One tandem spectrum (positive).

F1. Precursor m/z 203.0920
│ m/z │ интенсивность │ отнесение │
│ 83.0493 │ 78 │ C5H7O+ │
│ 85.0285 │ 151 │ C4H5O2+ │
│ 93.0700 │ 72 │ C7H9+ │
│ 95.0856 │ 75 │ C7H11+ │
│ 97.0649 │ 155 │ C6H9O+ │
│ 99.0441 │ 70 │ C5H7O2+ │
│ 100.0758 │ 89 │  │
│ 103.0131 │ 119 │  │
│ 103.0391 │ 1000 │ C4H7O3+ │
│ 109.0650 │ 111 │ C7H9O+ │
│ 121.0650 │ 904 │ C8H9O+ │
│ 123.0807 │ 419 │  │
│ 125.0600 │ 71 │ C7H9O2+ │
│ 139.0756 │ 78 │ C8H11O2+ │
│ 141.0550 │ 107 │ C7H9O3+ │
│ 147.0031 │ 167 │  │
│ 167.0705 │ 167 │ C9H11O3+ │
│ 187.0605 │ 79 │ C8H11O5+ │
Identity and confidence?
Tentative composition C9H15O5+. (p = 0.52). Retention time: 0.6 min.

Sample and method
Source: Mus musculus
Instrument: Q Exactive
Study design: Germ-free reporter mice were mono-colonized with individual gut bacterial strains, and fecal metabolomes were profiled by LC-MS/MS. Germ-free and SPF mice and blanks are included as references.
Treatment: mono-colonized with Prevotella copri
Material: feces
Data set: Mono-Colonized GF Reporter Mice
